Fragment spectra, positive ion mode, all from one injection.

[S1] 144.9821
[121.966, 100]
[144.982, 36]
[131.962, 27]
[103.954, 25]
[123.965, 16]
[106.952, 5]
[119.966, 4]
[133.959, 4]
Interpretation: Reads as inorganic or metal-containing ion. Estimated probability 0.80. It comes off at 590 s.

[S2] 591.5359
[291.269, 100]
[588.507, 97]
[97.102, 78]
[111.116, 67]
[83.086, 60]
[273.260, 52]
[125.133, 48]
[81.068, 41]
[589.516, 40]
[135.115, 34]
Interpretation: Tentative composition C38H71O4+. It comes off at 589 s.

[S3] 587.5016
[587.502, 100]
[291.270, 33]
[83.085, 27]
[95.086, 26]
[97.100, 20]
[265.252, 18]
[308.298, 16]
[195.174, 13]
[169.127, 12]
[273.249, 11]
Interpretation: Tentative composition C38H67O4+. A better scan would help confirm this. It comes off at 590 s.

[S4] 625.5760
[265.253, 100] C18H33O+
[325.309, 100] C21H41O2+
[283.263, 56] C18H35O2+
[622.031, 50]
[623.508, 31]
[135.116, 27]
[326.313, 22]
[266.252, 21]
[121.102, 20] C9H13+
[199.170, 18] C12H23O2+
Interpretation: Tentative composition C39H77O5+. Estimated probability 0.87. It comes off at 595 s.

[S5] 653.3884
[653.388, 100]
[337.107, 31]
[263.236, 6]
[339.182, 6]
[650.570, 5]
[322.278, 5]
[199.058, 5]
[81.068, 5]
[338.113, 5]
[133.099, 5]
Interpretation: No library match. No formula scored well. It comes off at 593 s.

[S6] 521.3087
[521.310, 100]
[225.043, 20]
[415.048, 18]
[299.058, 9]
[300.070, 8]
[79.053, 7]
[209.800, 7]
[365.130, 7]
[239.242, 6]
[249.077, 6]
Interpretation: Reads as siloxane background ion. A better scan would help confirm this. Estimated probability 0.91. It comes off at 592 s.

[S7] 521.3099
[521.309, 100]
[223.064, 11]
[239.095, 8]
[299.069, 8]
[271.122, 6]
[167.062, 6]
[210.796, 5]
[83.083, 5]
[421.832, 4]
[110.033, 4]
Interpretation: Reads as siloxane background ion. A better scan would help confirm this. Estimated probability 0.88. It comes off at 589 s.

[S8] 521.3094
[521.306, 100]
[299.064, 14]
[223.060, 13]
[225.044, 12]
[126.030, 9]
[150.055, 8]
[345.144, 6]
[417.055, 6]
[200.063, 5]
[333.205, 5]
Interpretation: Reads as siloxane background ion. A better scan would help confirm this. Estimated probability 0.92. It comes off at 592 s.

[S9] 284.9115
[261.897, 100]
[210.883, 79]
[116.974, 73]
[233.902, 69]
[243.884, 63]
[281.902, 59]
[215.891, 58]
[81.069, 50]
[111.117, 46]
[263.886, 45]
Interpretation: Reads as inorganic or metal-containing ion. Estimated probability 0.65. It comes off at 593 s.

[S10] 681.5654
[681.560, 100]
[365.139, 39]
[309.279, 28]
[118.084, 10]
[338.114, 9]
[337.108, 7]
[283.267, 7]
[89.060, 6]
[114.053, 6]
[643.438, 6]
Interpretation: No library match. No formula scored well. Fragments with one fitting formula: 89.060 C4H9O2+. It comes off at 589 s.

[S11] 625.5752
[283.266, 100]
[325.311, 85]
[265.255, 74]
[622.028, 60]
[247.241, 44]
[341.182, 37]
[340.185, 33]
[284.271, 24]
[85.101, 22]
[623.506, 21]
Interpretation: Tentative composition C39H77O5+. A better scan would help confirm this. It comes off at 592 s.

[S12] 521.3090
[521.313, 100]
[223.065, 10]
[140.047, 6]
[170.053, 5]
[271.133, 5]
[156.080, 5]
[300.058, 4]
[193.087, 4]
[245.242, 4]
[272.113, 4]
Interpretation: Reads as siloxane background ion. A better scan would help confirm this. Estimated probability 0.87. It comes off at 594 s.

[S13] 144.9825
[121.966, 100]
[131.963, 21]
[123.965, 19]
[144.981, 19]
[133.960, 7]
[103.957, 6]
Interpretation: Reads as inorganic or metal-containing ion. Estimated probability 0.80. It comes off at 594 s.

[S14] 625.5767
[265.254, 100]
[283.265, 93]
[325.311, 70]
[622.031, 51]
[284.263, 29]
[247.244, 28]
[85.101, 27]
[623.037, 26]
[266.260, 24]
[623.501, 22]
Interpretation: Tentative composition C39H77O5+. It comes off at 593 s.

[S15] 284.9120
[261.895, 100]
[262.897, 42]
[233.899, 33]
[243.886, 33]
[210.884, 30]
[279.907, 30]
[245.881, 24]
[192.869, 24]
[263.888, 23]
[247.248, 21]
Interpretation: Reads as inorganic or metal-containing ion. Estimated probability 0.65. It comes off at 595 s.

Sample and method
Acquired on: maXis
This injection: run type: blank
Data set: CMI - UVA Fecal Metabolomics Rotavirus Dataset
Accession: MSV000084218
